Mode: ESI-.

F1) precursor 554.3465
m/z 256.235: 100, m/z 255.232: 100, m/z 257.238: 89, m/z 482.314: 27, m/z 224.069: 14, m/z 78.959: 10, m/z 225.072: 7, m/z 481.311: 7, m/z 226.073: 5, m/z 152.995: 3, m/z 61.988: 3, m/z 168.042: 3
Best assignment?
Ion formula C26H53NO9P-; adduct and structure open. Class: Glycerophospholipids. tR 5.5 min. CE 35.
Peaks:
78.959 = O3P-
224.069 = C7H15NO5P-
255.232 = C16H31O2-

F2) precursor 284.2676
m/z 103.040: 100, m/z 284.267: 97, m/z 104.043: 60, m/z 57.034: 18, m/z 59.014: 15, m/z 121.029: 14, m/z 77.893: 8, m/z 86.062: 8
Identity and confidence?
Ion formula C18H35O2-; adduct and structure open. What was isolated is the M+1 isotope of that ion. tR 5.5 min. CE 35.

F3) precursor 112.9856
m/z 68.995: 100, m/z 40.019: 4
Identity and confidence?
[M-H]- of C2HF3O2; a weak lead is Trifluoroacetic acid, O=C(O)C(F)(F)F or something close to it. Class: Carboxylic acids and derivatives. tR 5.4 min. CE 35.
Possible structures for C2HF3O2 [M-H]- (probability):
Trifluoroacetic acid, O=C(O)C(F)(F)F 49%
something else 51%
Peaks:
68.995 = CF3- (loss of CO2)

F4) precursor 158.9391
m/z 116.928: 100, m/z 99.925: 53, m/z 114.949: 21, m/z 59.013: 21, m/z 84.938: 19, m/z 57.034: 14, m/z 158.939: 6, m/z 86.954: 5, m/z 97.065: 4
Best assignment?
Reads as inorganic or metal-containing ion. tR 5.5 min. CE 35.

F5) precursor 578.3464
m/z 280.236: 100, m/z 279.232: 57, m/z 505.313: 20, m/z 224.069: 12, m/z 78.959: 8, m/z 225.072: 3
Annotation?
Ion formula probably C28H53NO9P-. Much of the strong signal is not assigned to this ion. tR 5.5 min. CE 35.

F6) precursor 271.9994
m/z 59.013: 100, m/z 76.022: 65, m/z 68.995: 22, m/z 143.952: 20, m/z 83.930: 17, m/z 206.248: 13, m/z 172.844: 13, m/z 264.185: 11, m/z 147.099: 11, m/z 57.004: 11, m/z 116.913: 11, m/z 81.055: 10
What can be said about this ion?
Reads as salt cluster ion (C5H8NO9Na2-). tR 5.5 min. CE 35.

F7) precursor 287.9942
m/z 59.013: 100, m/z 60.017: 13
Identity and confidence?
Ranked ion formulas (unconfirmed): C8H8N3O5P2- (60% of fragment height). Fragments with one fitting formula: 59.013 C2H3O2-. tR 5.5 min. CE 35.

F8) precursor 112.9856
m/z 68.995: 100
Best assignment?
[M-H]- of C2HF3O2, probably Trifluoroacetic acid, O=C(O)C(F)(F)F. Class: Carboxylic acids and derivatives. tR 5.5 min. CE 35.
Possible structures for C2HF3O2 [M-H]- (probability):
Trifluoroacetic acid, O=C(O)C(F)(F)F 76%
something else 24%
Peaks:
68.995 = CF3- (loss of CO2)

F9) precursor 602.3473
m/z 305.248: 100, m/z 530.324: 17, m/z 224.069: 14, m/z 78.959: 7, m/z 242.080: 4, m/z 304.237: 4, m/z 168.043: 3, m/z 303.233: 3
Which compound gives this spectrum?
Probably LPC 20:4, C28H50NO7P, as [M+CH3COO]-. A better scan would help confirm this. tR 5.5 min. CE 35.
Peaks:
78.959 = O3P-
224.069 = C7H15NO5P-

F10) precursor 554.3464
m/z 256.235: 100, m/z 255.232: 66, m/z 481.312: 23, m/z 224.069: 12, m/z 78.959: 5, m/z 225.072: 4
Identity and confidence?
Ion formula C26H53NO9P-; adduct and structure open. Much of the strong signal is not assigned to this ion. tR 5.5 min. CE 35.

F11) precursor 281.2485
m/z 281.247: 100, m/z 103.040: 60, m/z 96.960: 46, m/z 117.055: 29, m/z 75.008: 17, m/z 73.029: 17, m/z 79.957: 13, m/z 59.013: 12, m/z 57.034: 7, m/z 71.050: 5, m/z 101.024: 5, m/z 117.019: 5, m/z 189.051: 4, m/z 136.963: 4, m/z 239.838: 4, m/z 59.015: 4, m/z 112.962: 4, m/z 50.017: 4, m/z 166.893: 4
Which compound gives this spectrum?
Ion formula C18H33O2-; adduct and structure open. May be an in-source fragment. Much of the strong signal is not assigned to this ion. tR 5.4 min. CE 35.

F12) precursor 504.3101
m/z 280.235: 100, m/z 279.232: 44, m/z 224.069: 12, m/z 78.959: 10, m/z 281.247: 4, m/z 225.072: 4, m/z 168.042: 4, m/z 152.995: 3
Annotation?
Likely formula C25H48NO7P ([M-H]-, ion C25H47NO7P-). tR 5.5 min. CE 35.

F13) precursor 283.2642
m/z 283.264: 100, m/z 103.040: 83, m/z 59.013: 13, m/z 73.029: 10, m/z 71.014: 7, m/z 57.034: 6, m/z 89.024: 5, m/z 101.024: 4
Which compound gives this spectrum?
Ion formula probably C18H35O2-. tR 5.5 min. CE 35.

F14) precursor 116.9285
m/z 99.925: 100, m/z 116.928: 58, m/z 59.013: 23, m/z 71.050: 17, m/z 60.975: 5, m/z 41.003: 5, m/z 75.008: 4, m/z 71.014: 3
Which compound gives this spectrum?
Not annotated. tR 5.5 min. CE 35.

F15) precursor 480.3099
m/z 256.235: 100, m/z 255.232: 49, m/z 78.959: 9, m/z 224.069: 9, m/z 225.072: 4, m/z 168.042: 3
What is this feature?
Ion formula C23H47NO7P-; adduct and structure open. Much of the strong signal is not assigned to this ion. tR 5.5 min. CE 35.

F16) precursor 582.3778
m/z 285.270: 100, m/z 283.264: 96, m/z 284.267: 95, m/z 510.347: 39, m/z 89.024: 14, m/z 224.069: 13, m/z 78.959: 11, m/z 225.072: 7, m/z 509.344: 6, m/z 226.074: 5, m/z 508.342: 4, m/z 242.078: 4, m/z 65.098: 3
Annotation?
Likely formula C26H54NO7P ([M+CH3COO]-, ion C28H57NO9P-). Class: Glycerophospholipids. tR 5.5 min. CE 35.
Peaks:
78.959 = O3P-
89.024 = C3H5O3-
224.069 = C7H15NO5P-
283.264 = C18H35O2-

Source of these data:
Organism: Homo sapiens
Acquired on: Thermo Orbitrap Fusion Lumos Tribrid
This injection: material: bone marrow serum; treatment: CD19 CAR T cell therapy; method: HILIC negative; time: day 28 after CAR T infusion; clinical group: leukemia, short-term responder to CD19 CAR T therapy; outcome: Short term responders
Study: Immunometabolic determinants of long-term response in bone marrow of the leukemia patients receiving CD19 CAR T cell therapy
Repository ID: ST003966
